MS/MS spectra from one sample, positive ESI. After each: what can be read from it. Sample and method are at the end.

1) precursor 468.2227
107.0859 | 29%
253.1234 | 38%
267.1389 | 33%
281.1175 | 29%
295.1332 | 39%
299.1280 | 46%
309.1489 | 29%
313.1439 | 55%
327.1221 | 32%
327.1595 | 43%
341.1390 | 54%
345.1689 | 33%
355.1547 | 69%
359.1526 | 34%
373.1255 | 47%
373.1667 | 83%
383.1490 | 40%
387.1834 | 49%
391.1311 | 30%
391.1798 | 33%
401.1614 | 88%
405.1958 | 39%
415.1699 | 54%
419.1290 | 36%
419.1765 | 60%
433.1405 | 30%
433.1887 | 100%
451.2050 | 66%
Ion C23H34NO9+, likely [M+NH4]+ of C23H30O9; structure open. It comes off at 7.0 min.

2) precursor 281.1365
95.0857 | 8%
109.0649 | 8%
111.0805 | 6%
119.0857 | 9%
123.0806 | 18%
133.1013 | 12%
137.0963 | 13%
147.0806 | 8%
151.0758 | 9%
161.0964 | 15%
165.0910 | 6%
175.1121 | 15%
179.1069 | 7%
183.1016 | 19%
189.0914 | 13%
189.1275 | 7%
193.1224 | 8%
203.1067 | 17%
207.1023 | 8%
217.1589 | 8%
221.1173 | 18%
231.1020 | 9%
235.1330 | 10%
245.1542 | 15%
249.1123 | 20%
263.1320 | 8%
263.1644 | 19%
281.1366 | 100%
Ion formula C13H22NaO5+; adduct and structure open. Another ion of the same compound would help confirm this. It comes off at 7.1 min.
Peak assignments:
  95.0857 = C7H11+
  109.0649 = C7H9O+
  111.0805 = C7H11O+
  119.0857 = C9H11+
  123.0806 = C8H11O+
  133.1013 = C10H13+
  137.0963 = C9H13O+
  147.0806 = C10H11O+
  151.0758 = C9H11O2+
  161.0964 = C11H13O+
  165.0910 = C10H13O2+
  175.1121 = C12H15O+
  179.1069 = C11H15O2+
  183.1016 = C10H15O3+ loss of C3H7NaO2
  189.0914 = C12H13O2+ loss of CH9NaO3
  189.1275 = C13H17O+ loss of H5NaO4
  193.1224 = C12H17O2+ loss of CH5NaO3
  203.1067 = C13H15O2+ loss of H7NaO3
  207.1023 = C12H15O3+ loss of CH7NaO2
  221.1173 = C13H17O3+ loss of H5NaO2
  281.1366 = precursor

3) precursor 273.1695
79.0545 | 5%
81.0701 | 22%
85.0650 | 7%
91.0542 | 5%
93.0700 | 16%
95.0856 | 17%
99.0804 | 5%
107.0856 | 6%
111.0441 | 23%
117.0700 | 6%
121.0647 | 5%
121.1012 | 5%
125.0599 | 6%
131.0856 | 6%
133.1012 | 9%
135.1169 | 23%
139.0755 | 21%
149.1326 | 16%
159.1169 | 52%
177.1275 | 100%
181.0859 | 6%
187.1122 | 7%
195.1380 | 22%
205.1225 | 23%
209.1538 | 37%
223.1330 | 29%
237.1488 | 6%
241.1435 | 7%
A weak lead: FA 13:2;O3 methyl ester, C14H24O5, [M+H]+. It comes off at 7.3 min.
Peak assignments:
  79.0545 = C6H7+
  81.0701 = C6H9+
  85.0650 = C5H9O+
  91.0542 = C7H7+
  93.0700 = C7H9+
  95.0856 = C7H11+
  99.0804 = C6H11O+
  107.0856 = C8H11+
  111.0441 = C6H7O2+
  117.0700 = C9H9+
  121.0647 = C8H9O+
  121.1012 = C9H13+
  125.0599 = C7H9O2+
  131.0856 = C10H11+
  133.1012 = C10H13+
  135.1169 = C10H15+
  139.0755 = C8H11O2+
  149.1326 = C11H17+
  159.1169 = C12H15+
  177.1275 = C12H17O+ loss of C2H8O4
  187.1122 = C13H15O+ loss of CH10O4
  195.1380 = C12H19O2+ loss of C2H6O3
  205.1225 = C13H17O2+ loss of CH8O3
  209.1538 = C13H21O2+ loss of CH2O2 + H2O
  223.1330 = C13H19O3+ loss of CH6O2
  237.1488 = C14H21O3+ loss of 2 H2O
  241.1435 = C13H21O4+ loss of CH4O

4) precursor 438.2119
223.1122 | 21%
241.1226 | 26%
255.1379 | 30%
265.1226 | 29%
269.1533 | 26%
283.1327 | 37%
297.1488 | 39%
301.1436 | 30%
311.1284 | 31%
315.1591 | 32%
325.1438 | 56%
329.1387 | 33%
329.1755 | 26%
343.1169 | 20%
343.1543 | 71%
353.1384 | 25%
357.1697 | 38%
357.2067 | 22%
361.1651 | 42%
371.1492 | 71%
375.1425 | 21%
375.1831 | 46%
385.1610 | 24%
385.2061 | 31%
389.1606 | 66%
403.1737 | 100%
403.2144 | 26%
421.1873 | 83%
Ion C22H32NO8+, likely [M+NH4]+ of C22H28O8; structure open. Likely class: Prenol lipids. It comes off at 7.3 min.
Peak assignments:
  223.1122 = C16H15O+
  241.1226 = C16H17O2+
  255.1379 = C17H19O2+
  269.1533 = C18H21O2+
  297.1488 = C19H21O3+
  301.1436 = C18H21O4+
  311.1284 = C19H19O4+
  315.1591 = C19H23O4+
  325.1438 = C20H21O4+
  329.1387 = C19H21O5+
  329.1755 = C20H25O4+
  343.1169 = C19H19O6+ loss of C3H13NO2
  343.1543 = C20H23O5+ loss of C2H9NO3
  353.1384 = C21H21O5+ loss of CH11NO3
  357.1697 = C21H25O5+ loss of CH7NO3
  361.1651 = C20H25O6+ loss of C2H7NO2
  371.1492 = C21H23O6+ loss of CH9NO2
  389.1606 = C21H25O7+ loss of CH7NO
  421.1873 = C22H29O8+ loss of NH3

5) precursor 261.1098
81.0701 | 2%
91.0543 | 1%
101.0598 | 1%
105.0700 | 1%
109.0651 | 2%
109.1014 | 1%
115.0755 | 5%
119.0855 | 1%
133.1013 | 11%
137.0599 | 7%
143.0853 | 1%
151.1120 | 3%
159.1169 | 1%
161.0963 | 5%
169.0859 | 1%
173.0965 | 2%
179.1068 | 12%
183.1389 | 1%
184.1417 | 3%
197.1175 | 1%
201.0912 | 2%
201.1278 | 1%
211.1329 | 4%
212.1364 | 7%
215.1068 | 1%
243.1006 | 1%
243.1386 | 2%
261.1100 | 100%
Ion C13H18NaO4+, likely [M+Na]+ of C13H18O4; structure open. It comes off at 7.4 min.
Peak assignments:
  81.0701 = C6H9+
  91.0543 = C7H7+
  101.0598 = C5H9O2+
  105.0700 = C8H9+
  109.0651 = C7H9O+
  109.1014 = C8H13+
  115.0755 = C6H11O2+
  119.0855 = C9H11+
  133.1013 = C10H13+
  137.0599 = C8H9O2+
  143.0853 = C11H11+
  151.1120 = C10H15O+
  159.1169 = C12H15+
  161.0963 = C11H13O+
  169.0859 = C9H13O3+ loss of C4H5NaO
  173.0965 = C12H13O+ loss of CH5NaO3
  179.1068 = C11H15O2+ loss of C2H3NaO2
  197.1175 = C11H17O3+ loss of C2HNaO
  201.0912 = C13H13O2+ loss of H5NaO2
  261.1100 = precursor

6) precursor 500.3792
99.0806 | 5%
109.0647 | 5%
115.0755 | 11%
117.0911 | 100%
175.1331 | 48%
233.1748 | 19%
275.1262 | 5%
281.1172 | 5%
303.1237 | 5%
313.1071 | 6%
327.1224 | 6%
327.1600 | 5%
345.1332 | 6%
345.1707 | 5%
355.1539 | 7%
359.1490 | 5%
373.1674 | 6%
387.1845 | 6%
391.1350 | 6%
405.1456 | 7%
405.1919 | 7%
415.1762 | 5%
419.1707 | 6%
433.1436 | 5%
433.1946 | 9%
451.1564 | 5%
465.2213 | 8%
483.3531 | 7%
Likely PPG (8), CC(O)COC(C)COC(C)COC(C)COC(C)COC(C)COC(C)COC(C)CO (C24H50O9, [M+NH4]+). Likely class: Organooxygen compounds. This scan alone may not settle the call. It comes off at 7.4 min.
Peak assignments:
  99.0806 = C6H11O+
  109.0647 = C7H9O+
  115.0755 = C6H11O2+
  117.0911 = C6H13O2+
  175.1331 = C9H19O3+
  233.1748 = C12H25O4+
  483.3531 = C24H51O9+ loss of NH3
Candidates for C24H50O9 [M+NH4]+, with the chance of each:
  PPG (8), CC(O)COC(C)COC(C)COC(C)COC(C)COC(C)COC(C)COC(C)CO, p=0.71
  OCCCOCCCOCCCOCCCOCCCOCCCOCCCOCCCO, p=0.04
  CC(O)COC(C)COC(C)COC(C)COCC(C)OCC(C)OCC(C)OCC(C)O, p=0.04
  something else, p=0.21

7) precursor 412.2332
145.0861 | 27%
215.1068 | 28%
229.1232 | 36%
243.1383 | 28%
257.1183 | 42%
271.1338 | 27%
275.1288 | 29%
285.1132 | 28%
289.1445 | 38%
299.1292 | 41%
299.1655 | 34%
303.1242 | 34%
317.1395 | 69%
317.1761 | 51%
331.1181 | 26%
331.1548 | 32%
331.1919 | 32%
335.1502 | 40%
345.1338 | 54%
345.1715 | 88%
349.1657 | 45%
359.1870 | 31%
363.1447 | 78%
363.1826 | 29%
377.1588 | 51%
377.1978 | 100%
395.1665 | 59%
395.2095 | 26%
Ion C21H34NO7+, likely [M+NH4]+ of C21H30O7; structure open. It comes off at 7.4 min.

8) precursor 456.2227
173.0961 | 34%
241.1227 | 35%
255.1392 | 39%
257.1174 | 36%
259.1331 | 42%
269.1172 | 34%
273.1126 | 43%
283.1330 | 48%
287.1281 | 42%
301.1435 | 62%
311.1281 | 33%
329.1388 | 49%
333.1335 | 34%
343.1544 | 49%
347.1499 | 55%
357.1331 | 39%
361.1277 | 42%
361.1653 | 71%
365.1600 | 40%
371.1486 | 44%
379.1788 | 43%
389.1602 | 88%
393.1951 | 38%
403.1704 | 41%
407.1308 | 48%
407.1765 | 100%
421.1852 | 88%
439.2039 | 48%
Ion C22H34NO9+, likely [M+NH4]+ of C22H30O9; structure open. It comes off at 7.4 min.
Peak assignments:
  173.0961 = C12H13O+
  241.1227 = C16H17O2+
  259.1331 = C16H19O3+
  311.1281 = C19H19O4+
  329.1388 = C19H21O5+
  343.1544 = C20H23O5+
  347.1499 = C19H23O6+
  357.1331 = C20H21O6+ loss of C2H13NO3
  361.1277 = C19H21O7+ loss of C3H13NO2
  361.1653 = C20H25O6+ loss of C2H9NO3
  365.1600 = C19H25O7+ loss of C3H9NO2
  371.1486 = C21H23O6+ loss of CH11NO3
  389.1602 = C21H25O7+ loss of CH9NO2
  421.1852 = C22H29O8+ loss of H2O + NH3

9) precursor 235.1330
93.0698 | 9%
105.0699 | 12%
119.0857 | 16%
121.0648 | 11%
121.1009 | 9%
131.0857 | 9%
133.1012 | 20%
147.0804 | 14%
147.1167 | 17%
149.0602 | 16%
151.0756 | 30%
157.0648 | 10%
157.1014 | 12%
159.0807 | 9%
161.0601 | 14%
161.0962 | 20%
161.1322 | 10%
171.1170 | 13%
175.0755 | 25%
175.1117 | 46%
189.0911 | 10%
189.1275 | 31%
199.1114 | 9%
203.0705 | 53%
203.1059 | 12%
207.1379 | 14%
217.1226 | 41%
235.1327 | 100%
Ion formula C14H19O3+; adduct and structure open. It comes off at 7.4 min.
Peak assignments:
  93.0698 = C7H9+
  105.0699 = C8H9+
  119.0857 = C9H11+
  121.0648 = C8H9O+
  121.1009 = C9H13+
  131.0857 = C10H11+
  133.1012 = C10H13+
  147.0804 = C10H11O+ loss of C4H8O2
  147.1167 = C11H15+ loss of C3H4O3
  149.0602 = C9H9O2+ loss of C5H10O
  151.0756 = C9H11O2+ loss of C5H8O
  157.0648 = C11H9O+ loss of C3H10O2
  157.1014 = C12H13+ loss of C2H6O3
  159.0807 = C11H11O+ loss of C3H8O2
  161.0601 = C10H9O2+ loss of C4H10O
  161.0962 = C11H13O+ loss of C3H6O2
  161.1322 = C12H17+ loss of C2H2O3
  171.1170 = C13H15+ loss of CH2O2 + H2O
  175.0755 = C11H11O2+ loss of C3H8O
  175.1117 = C12H15O+ loss of C2H4O2
  189.0911 = C12H13O2+ loss of C2H6O
  189.1275 = C13H17O+ loss of CH2O2
  199.1114 = C14H15O+ loss of 2 H2O
  203.1059 = C13H15O2+ loss of CH4O
  207.1379 = C13H19O2+ loss of CO
  217.1226 = C14H17O2+ loss of H2O
  235.1327 = precursor

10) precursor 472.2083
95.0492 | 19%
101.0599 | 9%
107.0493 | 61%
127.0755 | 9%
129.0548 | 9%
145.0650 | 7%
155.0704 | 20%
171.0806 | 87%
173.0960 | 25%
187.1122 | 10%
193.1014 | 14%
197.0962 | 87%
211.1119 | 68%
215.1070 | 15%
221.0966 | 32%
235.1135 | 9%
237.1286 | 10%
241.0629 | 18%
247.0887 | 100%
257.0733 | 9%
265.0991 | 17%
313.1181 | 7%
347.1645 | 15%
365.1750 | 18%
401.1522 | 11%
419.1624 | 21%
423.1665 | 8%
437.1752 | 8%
Ion formula probably C23H35ClNO7+. It comes off at 7.5 min.
Peak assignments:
  95.0492 = C6H7O+
  101.0599 = C5H9O2+
  107.0493 = C7H7O+
  127.0755 = C7H11O2+
  129.0548 = C6H9O3+
  145.0650 = C10H9O+
  155.0704 = C8H11O3+
  171.0806 = C12H11O+
  173.0960 = C12H13O+
  187.1122 = C13H15O+
  193.1014 = C15H13+
  197.0962 = C14H13O+
  211.1119 = C15H15O+
  215.1070 = C14H15O2+
  221.0966 = C16H13O+
  241.0629 = C12H14ClO3+
  247.0887 = C15H16ClO+
  257.0733 = C16H14ClO+
  265.0991 = C15H18ClO2+
  347.1645 = C20H26ClNO2+•
  365.1750 = C20H28ClNO3+•
  401.1522 = C23H26ClO4+ loss of H9NO3
  419.1624 = C23H28ClO5+ loss of 2 H2O + NH3

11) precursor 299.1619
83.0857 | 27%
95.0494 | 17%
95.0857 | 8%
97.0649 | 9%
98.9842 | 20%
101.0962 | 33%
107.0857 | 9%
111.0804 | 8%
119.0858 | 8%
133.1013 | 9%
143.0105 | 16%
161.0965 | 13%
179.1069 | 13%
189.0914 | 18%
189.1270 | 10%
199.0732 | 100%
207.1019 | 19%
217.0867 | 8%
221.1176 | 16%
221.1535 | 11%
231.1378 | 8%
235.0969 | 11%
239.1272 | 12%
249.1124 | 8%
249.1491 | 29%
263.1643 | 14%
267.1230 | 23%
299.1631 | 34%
Tentatively Bis(2-butoxyethyl) hydrogen phosphate, CCCCOCCOP(=O)(O)OCCOCCCC (C12H27O6P, [M+H]+). Likely class: Organic phosphoric acids and derivatives. This scan alone may not settle the call. It comes off at 7.5 min.
Peak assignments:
  83.0857 = C6H11+
  95.0494 = C6H7O+
  95.0857 = C7H11+
  97.0649 = C6H9O+
  98.9842 = H4O4P+
  101.0962 = C6H13O+
  107.0857 = C8H11+
  111.0804 = C7H11O+
  119.0858 = C9H11+
  133.1013 = C10H13+
  143.0105 = C2H8O5P+
  161.0965 = C11H13O+
  179.1069 = C11H15O2+
  199.0732 = C6H16O5P+
  299.1631 = precursor
Candidates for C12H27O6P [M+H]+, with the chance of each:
  Bis(2-butoxyethyl) hydrogen phosphate, CCCCOCCOP(=O)(O)OCCOCCCC, p=0.57
  something else, p=0.43

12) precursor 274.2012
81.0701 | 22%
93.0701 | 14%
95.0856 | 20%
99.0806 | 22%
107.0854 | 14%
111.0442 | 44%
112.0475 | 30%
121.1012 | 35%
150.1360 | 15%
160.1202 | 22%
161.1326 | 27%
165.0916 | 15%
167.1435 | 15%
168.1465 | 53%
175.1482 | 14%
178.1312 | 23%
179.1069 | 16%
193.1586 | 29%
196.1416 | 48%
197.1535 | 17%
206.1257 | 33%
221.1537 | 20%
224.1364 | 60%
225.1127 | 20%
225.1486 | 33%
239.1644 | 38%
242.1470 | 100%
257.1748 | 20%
Ion C14H28NO4+, likely [M+NH4]+ of C14H24O4; structure open. It comes off at 7.7 min.
Peak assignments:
  81.0701 = C6H9+
  93.0701 = C7H9+
  95.0856 = C7H11+
  99.0806 = C6H11O+
  107.0854 = C8H11+
  111.0442 = C6H7O2+
  121.1012 = C9H13+
  161.1326 = C12H17+
  167.1435 = C11H19O+
  175.1482 = C13H19+ loss of CH9NO4
  179.1069 = C11H15O2+ loss of C3H13NO2
  193.1586 = C13H21O+ loss of CH7NO3
  197.1535 = C12H21O2+ loss of C2H7NO2
  221.1537 = C14H21O2+ loss of 2 H2O + NH3
  225.1486 = C13H21O3+ loss of CH7NO
  239.1644 = C14H23O3+ loss of H2O + NH3
  257.1748 = C14H25O4+ loss of NH3

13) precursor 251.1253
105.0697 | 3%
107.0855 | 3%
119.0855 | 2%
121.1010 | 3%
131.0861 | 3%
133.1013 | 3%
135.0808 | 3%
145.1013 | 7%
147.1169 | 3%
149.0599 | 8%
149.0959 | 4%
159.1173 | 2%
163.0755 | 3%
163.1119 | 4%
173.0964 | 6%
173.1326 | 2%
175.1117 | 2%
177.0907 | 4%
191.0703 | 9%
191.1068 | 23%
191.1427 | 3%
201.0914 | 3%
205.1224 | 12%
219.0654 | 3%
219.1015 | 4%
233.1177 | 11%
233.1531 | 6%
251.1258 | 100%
Ion C12H20NaO4+, likely [M+Na]+ of C12H20O4; structure open. It comes off at 7.7 min.
Peak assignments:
  105.0697 = C8H9+
  107.0855 = C8H11+
  119.0855 = C9H11+
  121.1010 = C9H13+
  131.0861 = C10H11+
  133.1013 = C10H13+
  135.0808 = C9H11O+
  145.1013 = C11H13+
  147.1169 = C11H15+
  149.0599 = C9H9O2+
  149.0959 = C10H13O+
  159.1173 = C12H15+ loss of H5NaO4
  163.0755 = C10H11O2+ loss of C2H9NaO2
  163.1119 = C11H15O+ loss of CH5NaO3
  173.0964 = C12H13O+ loss of H7NaO3
  175.1117 = C12H15O+ loss of H5NaO3
  177.0907 = C11H13O2+ loss of CH7NaO2
  191.1068 = C12H15O2+ loss of H5NaO2
  251.1258 = precursor

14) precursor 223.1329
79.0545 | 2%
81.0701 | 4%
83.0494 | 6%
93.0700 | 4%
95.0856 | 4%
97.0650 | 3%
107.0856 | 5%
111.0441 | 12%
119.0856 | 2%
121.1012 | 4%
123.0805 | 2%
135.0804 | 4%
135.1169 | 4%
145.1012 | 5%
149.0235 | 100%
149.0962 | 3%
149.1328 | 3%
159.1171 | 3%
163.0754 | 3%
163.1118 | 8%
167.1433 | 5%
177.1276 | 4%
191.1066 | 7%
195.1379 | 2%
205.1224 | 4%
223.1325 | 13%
Ion formula C13H19O3+; adduct and structure open. Some main peaks are unassigned, so the spectrum may be mixed. It comes off at 7.7 min.

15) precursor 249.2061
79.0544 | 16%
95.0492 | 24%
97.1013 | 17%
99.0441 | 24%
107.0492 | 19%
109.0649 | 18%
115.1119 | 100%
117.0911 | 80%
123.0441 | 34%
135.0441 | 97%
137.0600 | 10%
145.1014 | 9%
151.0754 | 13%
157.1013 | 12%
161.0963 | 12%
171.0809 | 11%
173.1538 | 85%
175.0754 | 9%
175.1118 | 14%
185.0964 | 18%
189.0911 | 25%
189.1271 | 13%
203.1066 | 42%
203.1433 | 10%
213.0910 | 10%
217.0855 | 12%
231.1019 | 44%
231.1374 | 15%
Ion C13H29O4+, likely [M+H]+ of C13H28O4; structure open. It comes off at 7.7 min.

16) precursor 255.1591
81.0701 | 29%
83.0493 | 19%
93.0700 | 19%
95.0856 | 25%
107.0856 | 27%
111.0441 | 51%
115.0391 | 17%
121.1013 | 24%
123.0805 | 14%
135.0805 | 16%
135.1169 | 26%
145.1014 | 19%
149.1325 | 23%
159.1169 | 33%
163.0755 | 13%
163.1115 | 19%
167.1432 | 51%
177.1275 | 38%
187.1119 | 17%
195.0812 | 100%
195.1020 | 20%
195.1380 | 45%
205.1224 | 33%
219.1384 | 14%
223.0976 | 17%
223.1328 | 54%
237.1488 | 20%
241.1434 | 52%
Ion C14H23O4+, likely [M+H]+ of C14H22O4; structure open. It comes off at 7.7 min.
Peak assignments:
  81.0701 = C6H9+
  83.0493 = C5H7O+
  93.0700 = C7H9+
  95.0856 = C7H11+
  107.0856 = C8H11+
  111.0441 = C6H7O2+
  115.0391 = C5H7O3+
  121.1013 = C9H13+
  123.0805 = C8H11O+
  135.0805 = C9H11O+
  135.1169 = C10H15+
  145.1014 = C11H13+
  149.1325 = C11H17+
  159.1169 = C12H15+ loss of C2H8O4
  163.1115 = C11H15O+ loss of C3H8O3
  167.1432 = C11H19O+ loss of C3H4O3
  177.1275 = C12H17O+ loss of C2H6O3
  187.1119 = C13H15O+ loss of CH8O3
  195.1020 = C11H15O3+ loss of C3H8O
  195.1380 = C12H19O2+ loss of C2H4O2
  205.1224 = C13H17O2+ loss of CH6O2
  219.1384 = C14H19O2+ loss of 2 H2O
  223.1328 = C13H19O3+ loss of CH4O
  237.1488 = C14H21O3+ loss of H2O
  241.1434 = C13H21O4+ loss of CH2

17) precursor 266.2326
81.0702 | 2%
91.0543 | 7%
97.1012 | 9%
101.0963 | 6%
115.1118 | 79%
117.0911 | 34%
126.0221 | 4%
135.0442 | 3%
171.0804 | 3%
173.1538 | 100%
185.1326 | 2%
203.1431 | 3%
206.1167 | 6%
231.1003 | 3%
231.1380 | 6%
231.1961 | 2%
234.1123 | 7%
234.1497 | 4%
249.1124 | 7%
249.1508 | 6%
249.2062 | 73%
Tentatively Tri(propylene glycol) butyl ether, CCCCOCC(C)OCC(C)OCC(C)O (C13H28O4, [M+NH4]+). Likely class: Organooxygen compounds. It comes off at 7.8 min.
Peak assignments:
  91.0543 = C7H7+
  97.1012 = C7H13+
  101.0963 = C6H13O+
  115.1118 = C7H15O+
  117.0911 = C6H13O2+
  173.1538 = C10H21O2+ loss of C3H11NO2
  249.2062 = C13H29O4+ loss of NH3
Candidates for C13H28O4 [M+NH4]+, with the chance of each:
  Tri(propylene glycol) butyl ether, CCCCOCC(C)OCC(C)OCC(C)O, p=0.69
  3-[3-(3-butoxypropoxy)propoxy]propan-1-ol, CCCCOCCCOCCCOCCCO, p=0.08
  something else, p=0.23

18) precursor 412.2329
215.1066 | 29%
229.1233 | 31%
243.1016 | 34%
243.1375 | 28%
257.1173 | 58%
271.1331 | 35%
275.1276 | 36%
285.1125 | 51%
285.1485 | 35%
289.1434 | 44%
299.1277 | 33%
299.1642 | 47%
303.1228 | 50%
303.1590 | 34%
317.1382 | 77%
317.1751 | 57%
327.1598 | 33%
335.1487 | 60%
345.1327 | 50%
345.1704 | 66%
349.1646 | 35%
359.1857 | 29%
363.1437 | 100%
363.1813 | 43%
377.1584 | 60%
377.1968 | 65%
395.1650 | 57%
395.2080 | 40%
Ion C21H34NO7+, likely [M+NH4]+ of C21H30O7; structure open. It comes off at 7.8 min.
Peak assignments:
  215.1066 = C14H15O2+
  285.1485 = C18H21O3+
  299.1277 = C18H19O4+
  299.1642 = C19H23O3+
  303.1590 = C18H23O4+
  317.1382 = C18H21O5+ loss of C3H13NO2
  317.1751 = C19H25O4+ loss of C2H9NO3
  327.1598 = C20H23O4+ loss of CH11NO3
  335.1487 = C18H23O6+ loss of C3H11NO
  345.1704 = C20H25O5+ loss of CH9NO2
  349.1646 = C19H25O6+ loss of C2H9NO
  359.1857 = C21H27O5+ loss of 2 H2O + NH3
  363.1813 = C20H27O6+ loss of CH7NO
  377.1968 = C21H29O6+ loss of H2O + NH3
  395.2080 = C21H31O7+ loss of NH3

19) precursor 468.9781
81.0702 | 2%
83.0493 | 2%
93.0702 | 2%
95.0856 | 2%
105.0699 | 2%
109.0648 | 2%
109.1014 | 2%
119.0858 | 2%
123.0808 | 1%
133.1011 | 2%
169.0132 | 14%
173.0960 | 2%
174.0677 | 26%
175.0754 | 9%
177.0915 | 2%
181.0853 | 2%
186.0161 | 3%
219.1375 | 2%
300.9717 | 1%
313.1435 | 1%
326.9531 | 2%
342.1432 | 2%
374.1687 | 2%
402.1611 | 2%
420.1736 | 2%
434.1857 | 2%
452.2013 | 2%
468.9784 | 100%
By mass alone: 133.1011 C10H13+, 123.0808 C8H11O+, 119.0858 C9H11+, 109.1014 C8H13+, 109.0648 C7H9O+, 105.0699 C8H9+, 95.0856 C7H11+, 93.0702 C7H9+, 83.0493 C5H7O+, 81.0702 C6H9+. No formula scored well. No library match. It comes off at 7.8 min.

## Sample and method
Mass spectrometer: Q Exactive
Preparation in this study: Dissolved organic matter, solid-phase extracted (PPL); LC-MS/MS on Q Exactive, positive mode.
Sample metadata: material: dissolved organic matter; method: Q Exactive, positive mode, MS2
Data set: DOM Interlab-LCMS Lab1
MassIVE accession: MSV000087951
